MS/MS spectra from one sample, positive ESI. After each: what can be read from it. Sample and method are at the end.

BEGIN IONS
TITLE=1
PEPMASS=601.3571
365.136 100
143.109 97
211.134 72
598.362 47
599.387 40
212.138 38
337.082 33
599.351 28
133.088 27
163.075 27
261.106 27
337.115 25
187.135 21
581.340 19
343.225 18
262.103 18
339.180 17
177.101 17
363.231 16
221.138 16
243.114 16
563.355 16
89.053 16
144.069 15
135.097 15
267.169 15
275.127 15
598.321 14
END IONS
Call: Ion formula probably C38H49O6+. This scan alone may not settle the call. Much of the strong signal is not assigned to this ion. Retention time: 263 s.

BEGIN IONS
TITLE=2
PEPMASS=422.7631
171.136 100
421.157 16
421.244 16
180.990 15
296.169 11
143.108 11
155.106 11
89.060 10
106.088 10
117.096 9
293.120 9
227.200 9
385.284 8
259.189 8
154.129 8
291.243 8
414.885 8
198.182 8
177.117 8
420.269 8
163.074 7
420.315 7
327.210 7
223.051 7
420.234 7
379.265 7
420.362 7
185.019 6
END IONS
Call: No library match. No confident formula. Small ions: 143.108 C8H15O2+, 106.088 C4H12NO2+, 89.060 C4H9O2+. Retention time: 305 s.

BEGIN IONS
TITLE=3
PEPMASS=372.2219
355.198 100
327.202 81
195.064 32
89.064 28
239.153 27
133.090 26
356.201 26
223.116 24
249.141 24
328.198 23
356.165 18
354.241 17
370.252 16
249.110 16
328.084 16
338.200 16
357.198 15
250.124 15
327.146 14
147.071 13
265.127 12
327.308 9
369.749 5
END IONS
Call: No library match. No confident formula. Losses from the precursor: NH3 to 355.198, CH3NO to 327.202. Retention time: 156 s.

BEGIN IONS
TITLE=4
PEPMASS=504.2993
504.304 100 C21H46NO12+ precursor
487.281 35
487.247 21
89.057 20
459.276 19 C20H43O11+ (CH3NO lost)
267.155 16
488.277 14
117.055 13 C5H9O3+
177.115 13
205.093 13
249.129 12 C18H17O+
133.088 10 C6H13O3+
460.293 8
88.050 7
177.058 7
231.098 7
416.244 7
195.126 6
459.240 6 C19H39O12+ (C2H7N lost)
179.094 6
223.158 6
414.221 6
175.128 6
338.194 6
487.197 6
133.064 6 C9H9O+
224.128 6 C12H18NO3+
363.120 6
END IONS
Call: Ion formula probably C21H46NO12+. The call may need more than this one scan. (p = 0.74). Retention time: 177 s.

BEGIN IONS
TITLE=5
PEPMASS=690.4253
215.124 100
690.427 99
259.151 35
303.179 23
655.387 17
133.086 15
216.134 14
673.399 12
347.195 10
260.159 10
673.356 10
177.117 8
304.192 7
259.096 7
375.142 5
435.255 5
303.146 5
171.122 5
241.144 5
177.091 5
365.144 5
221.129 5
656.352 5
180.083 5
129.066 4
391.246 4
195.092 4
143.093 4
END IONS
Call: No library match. No confident formula. Losses from the precursor: NH3 to 673.399, H2O + NH3 to 655.387. Retention time: 237 s.

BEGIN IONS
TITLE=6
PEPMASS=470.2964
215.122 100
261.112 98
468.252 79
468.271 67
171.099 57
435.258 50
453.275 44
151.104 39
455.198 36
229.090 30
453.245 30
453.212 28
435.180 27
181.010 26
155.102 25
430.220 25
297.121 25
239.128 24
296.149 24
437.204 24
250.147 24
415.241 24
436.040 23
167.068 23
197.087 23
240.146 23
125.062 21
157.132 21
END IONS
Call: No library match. No confident formula. Losses from the precursor: NH3 to 453.275, H2O + NH3 to 435.258. Retention time: 224 s.

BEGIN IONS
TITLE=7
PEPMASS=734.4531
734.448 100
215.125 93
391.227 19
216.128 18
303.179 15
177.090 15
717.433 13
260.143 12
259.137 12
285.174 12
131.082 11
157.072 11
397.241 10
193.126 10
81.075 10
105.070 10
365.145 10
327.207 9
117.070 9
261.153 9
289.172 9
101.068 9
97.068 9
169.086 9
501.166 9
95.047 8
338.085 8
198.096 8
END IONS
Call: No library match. No confident formula. Losses from the precursor: NH3 to 717.433. Small ions: 117.070 C9H9+, 105.070 C8H9+. Retention time: 239 s.

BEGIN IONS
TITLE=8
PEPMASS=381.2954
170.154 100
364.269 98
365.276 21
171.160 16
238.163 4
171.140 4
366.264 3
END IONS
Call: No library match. Formula candidates: C18H41N2O6+, score 0.55. Assuming C18H41N2O6+: assigned ions: 364.269 C18H38NO6+, 238.163 C10H24NO5+, 171.140 C10H19O2+, 170.154 C10H20NO+. Losses from the precursor: NH3 to 364.269. Retention time: 241 s.

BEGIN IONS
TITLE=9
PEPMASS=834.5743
227.199 100 C14H27O2+
834.568 41
773.518 19 C38H77O15+ (C2H7NO lost)
228.202 18
774.513 7
133.085 5 C6H13O3+
271.206 4
229.209 4
271.234 3
END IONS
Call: [M+NH4]+ of C40H80O16; probably CCCCCCCCCCCC(=O)OCCOCCOCCOCCOCCOCCOCCOCCOCCOCCOCCOCCOCCOCCO or a near isomer. Class: Fatty Acyls. (p = 0.72). Retention time: 375 s.
Possible structures for C40H80O16 [M+NH4]+ (probability): CCCCCCCCCCCC(=O)OCCOCCOCCOCCOCCOCCOCCOCCOCCOCCOCCOCCOCCOCCO: 0.72; none of these: 0.28

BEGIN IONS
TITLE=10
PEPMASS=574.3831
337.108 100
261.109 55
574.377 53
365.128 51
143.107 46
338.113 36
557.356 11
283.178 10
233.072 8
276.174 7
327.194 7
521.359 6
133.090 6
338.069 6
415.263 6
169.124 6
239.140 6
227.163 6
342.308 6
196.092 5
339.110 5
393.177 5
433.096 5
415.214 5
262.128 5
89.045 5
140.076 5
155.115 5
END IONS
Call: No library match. No confident formula. Losses from the precursor: NH3 to 557.356. Small ions: 169.124 C10H17O2+. Retention time: 261 s.

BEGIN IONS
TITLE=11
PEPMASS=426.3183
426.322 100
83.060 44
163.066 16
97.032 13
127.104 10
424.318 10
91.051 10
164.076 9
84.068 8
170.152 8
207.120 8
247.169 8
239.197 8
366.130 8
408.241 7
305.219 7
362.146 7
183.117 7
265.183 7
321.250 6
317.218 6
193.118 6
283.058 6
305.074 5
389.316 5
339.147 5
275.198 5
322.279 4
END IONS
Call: The ion is C22H45NNaO5+. This ion alone may not settle the call. Retention time: 367 s.

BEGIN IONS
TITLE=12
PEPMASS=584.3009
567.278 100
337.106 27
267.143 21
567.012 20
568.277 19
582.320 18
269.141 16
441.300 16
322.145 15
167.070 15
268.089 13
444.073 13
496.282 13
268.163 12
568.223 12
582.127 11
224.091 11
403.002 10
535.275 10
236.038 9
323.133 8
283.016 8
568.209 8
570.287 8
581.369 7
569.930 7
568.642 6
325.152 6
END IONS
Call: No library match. Formula candidates: C33H43FNO7+, score 0.15. Losses from the precursor: NH3 to 567.278. Retention time: 151 s.

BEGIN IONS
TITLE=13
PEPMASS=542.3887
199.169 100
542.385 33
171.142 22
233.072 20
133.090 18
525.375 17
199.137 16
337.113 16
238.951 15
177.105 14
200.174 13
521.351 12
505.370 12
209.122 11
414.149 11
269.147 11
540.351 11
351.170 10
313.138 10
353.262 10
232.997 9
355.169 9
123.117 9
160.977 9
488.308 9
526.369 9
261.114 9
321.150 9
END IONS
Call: The ion is C26H56NO10+. This scan alone may not settle the call. Retention time: 341 s.

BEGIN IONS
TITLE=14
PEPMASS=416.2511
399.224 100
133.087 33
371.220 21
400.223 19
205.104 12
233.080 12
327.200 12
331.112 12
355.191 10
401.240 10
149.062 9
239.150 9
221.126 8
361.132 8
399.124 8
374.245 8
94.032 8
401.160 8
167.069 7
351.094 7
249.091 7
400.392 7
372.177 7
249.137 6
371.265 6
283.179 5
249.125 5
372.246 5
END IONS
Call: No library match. Formula candidates: C21H35N3NaO4+, score 0.20. Losses from the precursor: NH3 to 399.224. Retention time: 164 s.

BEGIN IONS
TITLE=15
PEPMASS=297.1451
297.149 100 C19H21O3+ precursor
237.092 32 C16H13O2+ (C3H8O lost)
279.139 27 C19H19O2+ (H2O lost)
211.074 22 C14H11O2+ (C5H10O lost)
199.074 20 C13H11O2+ (C6H10O lost)
99.083 19
238.096 9
280.137 8
219.085 8
257.244 7
223.071 6
261.138 5
250.096 4
183.076 4
194.075 4
99.056 4
107.088 4
251.109 4 C17H15O2+ (C2H6O lost)
239.226 4
177.174 3
211.026 3
127.110 3 C8H15O+
224.080 3
239.102 3
263.223 3
277.226 3
279.235 3
251.136 3
END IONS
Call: Ion formula probably C19H21O3+. This scan alone may not settle the call. (p = 0.85). Retention time: 291 s.

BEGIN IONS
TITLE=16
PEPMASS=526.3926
227.200 100 C14H27O2+
526.393 31 C26H56NO9+ precursor
509.370 28 C26H53O9+ (NH3 lost)
228.201 15
133.086 4 C6H13O3+
510.364 4 C25H52NO9+ (CH4 lost)
229.206 3
END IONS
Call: [M+NH4]+ of C26H52O9; probably CCCCCCCCCCCC(=O)OCCOCCOCCOCCOCCOCCOCCO or a near isomer. (p = 0.72). Retention time: 381 s.
Possible structures for C26H52O9 [M+NH4]+ (probability): CCCCCCCCCCCC(=O)OCCOCCOCCOCCOCCOCCOCCO: 0.72; none of these: 0.28

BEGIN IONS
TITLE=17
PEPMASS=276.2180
170.156 100 C10H20NO+ (*CCNC(=O)CCCCCCC)
276.217 27 C14H30NO4+ precursor
171.159 17
150.112 8 C6H16NO3+ (*NCCOCCOCCO)
125.097 5 C8H13O+
241.134 5
171.134 3
END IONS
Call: [M+H]+ of C14H29NO4, probably N-[2-[2-(2-hydroxyethoxy)ethoxy]ethyl]octanamide, CCCCCCCC(=O)NCCOCCOCCO. Class: Carboxylic acids and derivatives. (p = 0.78). Retention time: 232 s.
Possible structures for C14H29NO4 [M+H]+ (probability): N-[2-[2-(2-hydroxyethoxy)ethoxy]ethyl]octanamide, CCCCCCCC(=O)NCCOCCOCCO: 0.78; none of these: 0.22

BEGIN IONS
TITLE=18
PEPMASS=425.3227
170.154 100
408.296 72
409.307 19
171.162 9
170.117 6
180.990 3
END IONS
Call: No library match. No confident formula. Losses from the precursor: NH3 to 408.296. Retention time: 245 s.

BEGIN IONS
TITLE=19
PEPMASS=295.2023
98.985 100 H4O4P+
293.210 22
293.166 7
167.102 5
179.098 5
99.078 5
184.082 4
183.073 4
98.064 4
109.090 4
259.199 3
END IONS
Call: Ion formula probably C14H32O4P+. Class: Organic phosphoric acids and derivatives. (p = 0.61). Retention time: 341 s.

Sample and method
Organism: Homo sapiens
Acquired on: maXis
Material: skin swab
Treatment: decomposition of donor body outdoors
Method: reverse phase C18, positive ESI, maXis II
Extract: 80% methanol
Clinical group: deceased
Project: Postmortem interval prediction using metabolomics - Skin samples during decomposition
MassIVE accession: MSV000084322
